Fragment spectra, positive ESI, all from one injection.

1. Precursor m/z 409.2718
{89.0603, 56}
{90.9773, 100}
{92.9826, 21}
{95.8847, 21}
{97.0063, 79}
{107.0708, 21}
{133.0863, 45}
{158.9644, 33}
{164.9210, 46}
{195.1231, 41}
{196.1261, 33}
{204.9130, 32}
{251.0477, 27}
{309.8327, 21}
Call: Ion formula C22H42KO4+; adduct and structure open. This ion alone may not settle the call. Much of the strong signal is not assigned to this ion. Observed at 358 s. Collision energy 27.5.

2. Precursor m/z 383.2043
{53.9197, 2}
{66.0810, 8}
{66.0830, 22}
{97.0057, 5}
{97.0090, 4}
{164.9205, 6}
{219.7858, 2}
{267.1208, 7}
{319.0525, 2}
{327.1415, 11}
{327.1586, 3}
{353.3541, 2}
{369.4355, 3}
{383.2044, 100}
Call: Precursor loses C4H8 to 327.1415. Ion formula C18H32NaO7+; adduct and structure open. This scan alone may not settle the call. Observed at 361 s. Collision energy 27.5.

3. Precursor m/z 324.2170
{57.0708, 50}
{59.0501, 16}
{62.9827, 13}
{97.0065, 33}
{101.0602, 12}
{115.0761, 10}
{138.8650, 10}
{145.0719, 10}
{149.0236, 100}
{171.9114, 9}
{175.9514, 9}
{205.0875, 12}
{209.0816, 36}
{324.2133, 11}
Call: C18H30NO4+; most likely C18H26O4 as [M+NH4]+. No structure assigned. Class: Benzene and substituted derivatives. This scan alone may not settle the call. Estimated probability 0.77. Observed at 360 s. Collision energy 27.5.

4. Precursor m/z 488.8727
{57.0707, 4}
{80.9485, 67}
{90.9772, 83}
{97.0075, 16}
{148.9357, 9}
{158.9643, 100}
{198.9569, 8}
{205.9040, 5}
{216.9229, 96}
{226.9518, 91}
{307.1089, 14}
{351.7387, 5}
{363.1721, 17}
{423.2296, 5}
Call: Likely inorganic or metal-containing ion. Estimated probability 0.80. Observed at 360 s. Collision energy 27.5.

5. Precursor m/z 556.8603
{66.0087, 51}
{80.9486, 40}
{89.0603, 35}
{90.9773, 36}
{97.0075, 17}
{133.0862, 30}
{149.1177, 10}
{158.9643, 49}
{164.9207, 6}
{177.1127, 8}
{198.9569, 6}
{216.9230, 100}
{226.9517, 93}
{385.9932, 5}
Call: Likely inorganic or metal-containing ion. Estimated probability 0.80. Observed at 356 s. Collision energy 27.5.

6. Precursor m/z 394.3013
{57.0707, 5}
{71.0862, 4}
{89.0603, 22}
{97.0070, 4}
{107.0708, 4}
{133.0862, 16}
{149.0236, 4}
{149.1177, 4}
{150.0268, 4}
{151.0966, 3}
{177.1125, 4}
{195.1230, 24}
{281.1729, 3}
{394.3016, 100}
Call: Ion formula C22H42NaO4+; adduct and structure open. Class: Fatty Acyls. The selected precursor is its M+1 isotope peak. Estimated probability 0.98. Observed at 355 s. Collision energy 27.5.

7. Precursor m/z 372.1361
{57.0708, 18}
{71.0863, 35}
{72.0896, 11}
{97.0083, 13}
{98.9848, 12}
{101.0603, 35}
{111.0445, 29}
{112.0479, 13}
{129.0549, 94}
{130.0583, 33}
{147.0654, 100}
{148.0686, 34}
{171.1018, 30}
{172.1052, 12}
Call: Small ions: 147.0654 C6H11O4+, 129.0549 C6H9O3+, 101.0603 C5H9O2+. Candidate ion formulas, none certain: C19H19FN3O4+ (56% of fragment height). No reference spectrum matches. The spectrum may be mixed. Observed at 356 s. Collision energy 27.5.

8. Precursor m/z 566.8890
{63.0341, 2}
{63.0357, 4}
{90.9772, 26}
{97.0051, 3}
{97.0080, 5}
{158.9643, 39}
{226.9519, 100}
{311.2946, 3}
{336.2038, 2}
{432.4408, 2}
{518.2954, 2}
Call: Likely inorganic or metal-containing ion. Estimated probability 0.80. Observed at 356 s. Collision energy 27.5.

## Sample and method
Organism or sample type: Homo sapiens
Acquired on: Thermo Q Exactive Orbitrap
Study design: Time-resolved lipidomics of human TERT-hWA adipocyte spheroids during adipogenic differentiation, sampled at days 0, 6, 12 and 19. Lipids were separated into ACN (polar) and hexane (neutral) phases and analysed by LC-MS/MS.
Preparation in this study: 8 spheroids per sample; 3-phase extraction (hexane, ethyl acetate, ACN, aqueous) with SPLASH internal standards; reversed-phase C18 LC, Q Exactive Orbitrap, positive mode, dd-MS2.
Strain: TERT-hWA
Material: Adipocyte spheroids
Extract: ACN phase
Method: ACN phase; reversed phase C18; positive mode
Treatment: adipogenic differentiation cocktail
Time: day 0
Data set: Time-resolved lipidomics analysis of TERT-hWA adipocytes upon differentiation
